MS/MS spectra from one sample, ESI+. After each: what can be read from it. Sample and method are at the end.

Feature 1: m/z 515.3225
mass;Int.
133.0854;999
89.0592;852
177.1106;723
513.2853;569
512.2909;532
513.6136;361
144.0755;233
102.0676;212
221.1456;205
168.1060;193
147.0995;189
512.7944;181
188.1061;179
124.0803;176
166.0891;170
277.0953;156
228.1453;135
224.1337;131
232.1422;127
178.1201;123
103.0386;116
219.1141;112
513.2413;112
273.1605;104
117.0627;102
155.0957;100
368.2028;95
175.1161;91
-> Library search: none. No confident formula. Fragments with one fitting formula: 103.0386 C4H7O3+, 89.0592 C4H9O2+. Commonly read as 89.0592 (polyethylene glycol unit), though other structures fit. Elutes at 3.6 min.

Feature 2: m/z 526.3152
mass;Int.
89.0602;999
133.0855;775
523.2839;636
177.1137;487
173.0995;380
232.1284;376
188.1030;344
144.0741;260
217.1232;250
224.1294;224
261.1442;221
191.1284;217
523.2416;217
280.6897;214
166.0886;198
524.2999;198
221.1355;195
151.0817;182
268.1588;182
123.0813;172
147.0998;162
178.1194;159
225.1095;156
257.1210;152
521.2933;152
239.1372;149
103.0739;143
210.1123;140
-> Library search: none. No confident formula. Fragments with one fitting formula: 133.0855 C6H13O3+, 89.0602 C4H9O2+. Commonly read as 133.0855 (polyethylene glycol unit), 89.0602 (polyethylene glycol unit), though other structures fit. Elutes at 3.7 min.

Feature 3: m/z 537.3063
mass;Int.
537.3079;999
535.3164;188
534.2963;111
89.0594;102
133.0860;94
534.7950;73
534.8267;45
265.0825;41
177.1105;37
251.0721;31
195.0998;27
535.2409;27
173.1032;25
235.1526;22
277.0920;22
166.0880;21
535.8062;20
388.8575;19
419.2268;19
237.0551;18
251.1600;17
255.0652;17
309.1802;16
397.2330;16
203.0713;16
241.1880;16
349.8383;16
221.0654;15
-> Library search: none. No confident formula. Fragments with one fitting formula: 133.0860 C6H13O3+, 89.0594 C4H9O2+. Commonly read as 133.0860 (polyethylene glycol unit), 89.0594 (polyethylene glycol unit), though other structures fit. Elutes at 3.7 min.

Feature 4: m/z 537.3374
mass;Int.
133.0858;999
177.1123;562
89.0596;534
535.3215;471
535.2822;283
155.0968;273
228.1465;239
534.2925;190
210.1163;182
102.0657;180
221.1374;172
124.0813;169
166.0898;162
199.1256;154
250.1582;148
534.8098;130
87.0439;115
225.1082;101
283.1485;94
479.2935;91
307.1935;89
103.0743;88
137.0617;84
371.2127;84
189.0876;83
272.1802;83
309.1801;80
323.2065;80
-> Best ion formula, uncertain: C27H54O6PS+. A better scan would help confirm this. Elutes at 3.7 min.

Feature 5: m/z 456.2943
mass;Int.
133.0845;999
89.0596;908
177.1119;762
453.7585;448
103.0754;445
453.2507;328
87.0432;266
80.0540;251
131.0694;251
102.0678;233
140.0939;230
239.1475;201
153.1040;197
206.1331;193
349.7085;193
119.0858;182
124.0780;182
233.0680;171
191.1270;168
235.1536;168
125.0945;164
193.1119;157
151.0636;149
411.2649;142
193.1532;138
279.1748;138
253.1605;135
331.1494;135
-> Best ion formula, uncertain: C24H42NO7+. A better scan would help confirm this. Elutes at 3.7 min.

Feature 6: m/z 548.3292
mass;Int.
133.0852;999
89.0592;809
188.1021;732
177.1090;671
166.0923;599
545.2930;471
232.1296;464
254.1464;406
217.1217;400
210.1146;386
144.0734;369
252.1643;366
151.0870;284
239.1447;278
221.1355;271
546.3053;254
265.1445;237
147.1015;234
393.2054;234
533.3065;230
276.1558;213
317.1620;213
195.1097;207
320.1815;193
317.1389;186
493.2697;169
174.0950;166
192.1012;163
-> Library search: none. No confident formula. Fragments with one fitting formula: 151.0870 C8H11N2O+, 147.1015 C7H15O3+, 89.0592 C4H9O2+. Commonly read as 89.0592 (polyethylene glycol unit), though other structures fit. Elutes at 3.7 min.

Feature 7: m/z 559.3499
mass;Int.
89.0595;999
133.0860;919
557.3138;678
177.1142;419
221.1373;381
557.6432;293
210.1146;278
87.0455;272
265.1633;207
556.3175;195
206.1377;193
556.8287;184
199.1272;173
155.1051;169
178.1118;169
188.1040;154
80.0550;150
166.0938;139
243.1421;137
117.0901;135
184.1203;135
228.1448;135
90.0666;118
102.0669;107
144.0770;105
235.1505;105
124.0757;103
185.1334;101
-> Best ion formula, uncertain: C29H51O10+. A better scan would help confirm this. Elutes at 3.7 min.

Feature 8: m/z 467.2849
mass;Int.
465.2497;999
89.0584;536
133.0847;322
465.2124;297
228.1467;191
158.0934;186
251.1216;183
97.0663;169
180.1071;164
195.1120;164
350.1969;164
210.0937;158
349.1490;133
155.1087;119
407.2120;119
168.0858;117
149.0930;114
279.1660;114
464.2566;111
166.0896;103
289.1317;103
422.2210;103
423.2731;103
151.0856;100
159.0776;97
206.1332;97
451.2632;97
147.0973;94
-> Best ion formula, uncertain: C22H43O10+. A better scan would help confirm this. Much of the strong signal is not assigned to this ion. Elutes at 3.7 min.

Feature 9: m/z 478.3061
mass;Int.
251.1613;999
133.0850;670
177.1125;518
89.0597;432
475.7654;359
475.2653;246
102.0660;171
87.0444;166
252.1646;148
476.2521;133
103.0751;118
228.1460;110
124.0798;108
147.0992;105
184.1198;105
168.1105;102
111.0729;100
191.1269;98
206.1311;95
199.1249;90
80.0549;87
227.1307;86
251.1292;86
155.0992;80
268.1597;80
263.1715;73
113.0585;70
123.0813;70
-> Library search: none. No confident formula. Fragments with one fitting formula: 103.0751 C5H11O2+, 102.0660 C3H8N3O+, 89.0597 C4H9O2+, 87.0444 C4H7O2+. Commonly read as 89.0597 (polyethylene glycol unit), though other structures fit. Elutes at 3.7 min.

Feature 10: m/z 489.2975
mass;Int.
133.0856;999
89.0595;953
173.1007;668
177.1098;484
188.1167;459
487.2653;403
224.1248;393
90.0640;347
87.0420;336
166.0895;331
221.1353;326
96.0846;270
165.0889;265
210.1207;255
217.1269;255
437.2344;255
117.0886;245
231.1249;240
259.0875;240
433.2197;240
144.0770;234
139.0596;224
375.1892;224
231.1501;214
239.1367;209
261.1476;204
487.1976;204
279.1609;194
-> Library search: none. No confident formula. Fragments with one fitting formula: 133.0856 C6H13O3+, 89.0595 C4H9O2+. Commonly read as 133.0856 (polyethylene glycol unit), 89.0595 (polyethylene glycol unit), though other structures fit. Elutes at 3.7 min.

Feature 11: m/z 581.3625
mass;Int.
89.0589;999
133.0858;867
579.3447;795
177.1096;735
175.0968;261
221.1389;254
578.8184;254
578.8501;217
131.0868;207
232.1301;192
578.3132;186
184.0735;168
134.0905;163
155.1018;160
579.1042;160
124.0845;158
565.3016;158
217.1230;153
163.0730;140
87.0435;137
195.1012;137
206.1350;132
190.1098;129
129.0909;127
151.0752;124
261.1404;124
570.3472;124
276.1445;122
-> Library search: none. No confident formula. Fragments with one fitting formula: 133.0858 C6H13O3+, 129.0909 C7H13O2+, 89.0589 C4H9O2+, 87.0435 C4H7O2+. Commonly read as 133.0858 (polyethylene glycol unit), 89.0589 (polyethylene glycol unit), though other structures fit. Elutes at 3.7 min.

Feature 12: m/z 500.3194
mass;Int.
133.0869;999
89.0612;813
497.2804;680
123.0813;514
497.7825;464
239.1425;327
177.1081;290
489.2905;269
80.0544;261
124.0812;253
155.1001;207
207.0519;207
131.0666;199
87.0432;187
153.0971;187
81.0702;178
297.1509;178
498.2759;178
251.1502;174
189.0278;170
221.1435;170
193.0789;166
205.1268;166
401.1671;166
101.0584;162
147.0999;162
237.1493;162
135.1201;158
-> Best ion formula, uncertain: C26H46NO8+. A better scan would help confirm this. Elutes at 3.8 min.

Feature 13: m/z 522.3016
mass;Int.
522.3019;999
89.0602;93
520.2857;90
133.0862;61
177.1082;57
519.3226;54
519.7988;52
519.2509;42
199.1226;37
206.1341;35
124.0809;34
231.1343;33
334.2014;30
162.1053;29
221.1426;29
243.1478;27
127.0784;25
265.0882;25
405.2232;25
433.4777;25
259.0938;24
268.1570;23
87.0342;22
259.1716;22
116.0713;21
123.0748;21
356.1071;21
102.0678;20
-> Best ion formula, uncertain: C26H45NNaO8+. Another ion of the same compound would help confirm this. Elutes at 3.8 min.

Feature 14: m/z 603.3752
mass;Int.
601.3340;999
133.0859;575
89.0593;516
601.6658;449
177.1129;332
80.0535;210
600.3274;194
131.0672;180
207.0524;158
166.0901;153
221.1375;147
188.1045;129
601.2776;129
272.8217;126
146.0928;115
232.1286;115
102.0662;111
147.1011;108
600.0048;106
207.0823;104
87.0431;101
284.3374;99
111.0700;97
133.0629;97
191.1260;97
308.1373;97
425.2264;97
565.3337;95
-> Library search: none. No confident formula. Fragments with one fitting formula: 133.0859 C6H13O3+, 89.0593 C4H9O2+. Commonly read as 133.0859 (polyethylene glycol unit), 89.0593 (polyethylene glycol unit), though other structures fit. Elutes at 3.8 min.

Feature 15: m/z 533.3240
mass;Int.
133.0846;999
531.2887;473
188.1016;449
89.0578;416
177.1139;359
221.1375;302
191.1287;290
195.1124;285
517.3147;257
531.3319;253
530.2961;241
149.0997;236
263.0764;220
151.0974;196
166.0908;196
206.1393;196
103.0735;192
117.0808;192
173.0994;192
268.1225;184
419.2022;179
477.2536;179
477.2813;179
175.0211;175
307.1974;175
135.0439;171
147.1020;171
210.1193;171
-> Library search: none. No confident formula. Fragments with one fitting formula: 151.0974 C7H11N4+, 147.1020 C7H15O3+. Elutes at 3.8 min.

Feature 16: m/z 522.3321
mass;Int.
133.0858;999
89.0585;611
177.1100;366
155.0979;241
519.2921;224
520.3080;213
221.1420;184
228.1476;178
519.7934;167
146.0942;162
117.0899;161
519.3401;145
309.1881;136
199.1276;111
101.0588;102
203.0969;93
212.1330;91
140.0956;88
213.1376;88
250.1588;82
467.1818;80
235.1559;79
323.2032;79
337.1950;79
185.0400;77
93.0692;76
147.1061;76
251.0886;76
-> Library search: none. No confident formula. Fragments with one fitting formula: 133.0858 C6H13O3+, 93.0692 C7H9+. Commonly read as 133.0858 (polyethylene glycol unit), though other structures fit. Elutes at 3.8 min.

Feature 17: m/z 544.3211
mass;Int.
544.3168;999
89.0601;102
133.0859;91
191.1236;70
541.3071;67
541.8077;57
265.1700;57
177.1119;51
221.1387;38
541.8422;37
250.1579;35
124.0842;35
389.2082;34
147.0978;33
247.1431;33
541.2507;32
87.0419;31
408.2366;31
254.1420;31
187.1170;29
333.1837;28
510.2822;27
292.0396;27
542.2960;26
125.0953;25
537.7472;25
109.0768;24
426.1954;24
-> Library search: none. No confident formula. Fragments with one fitting formula: 133.0859 C6H13O3+, 89.0601 C4H9O2+. Commonly read as 133.0859 (polyethylene glycol unit), 89.0601 (polyethylene glycol unit), though other structures fit. Elutes at 3.8 min.

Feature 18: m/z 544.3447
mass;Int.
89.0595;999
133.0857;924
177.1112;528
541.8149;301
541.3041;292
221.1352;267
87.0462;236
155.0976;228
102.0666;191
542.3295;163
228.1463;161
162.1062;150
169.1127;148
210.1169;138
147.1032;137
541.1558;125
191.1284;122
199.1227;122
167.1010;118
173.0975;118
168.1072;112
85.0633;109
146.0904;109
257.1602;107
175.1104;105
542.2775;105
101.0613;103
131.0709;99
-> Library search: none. No confident formula. Fragments with one fitting formula: 133.0857 C6H13O3+, 89.0595 C4H9O2+. Commonly read as 133.0857 (polyethylene glycol unit), 89.0595 (polyethylene glycol unit), though other structures fit. Elutes at 3.8 min.

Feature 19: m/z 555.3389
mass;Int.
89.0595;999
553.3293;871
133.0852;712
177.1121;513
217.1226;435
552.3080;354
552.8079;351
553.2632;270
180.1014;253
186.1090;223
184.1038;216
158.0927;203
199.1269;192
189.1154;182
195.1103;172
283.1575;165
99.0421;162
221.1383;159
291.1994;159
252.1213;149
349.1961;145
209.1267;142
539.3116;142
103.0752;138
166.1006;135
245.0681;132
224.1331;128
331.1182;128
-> Best ion formula, uncertain: C26H51O12+. A better scan would help confirm this. Much of the strong signal is not assigned to this ion. Elutes at 3.8 min.
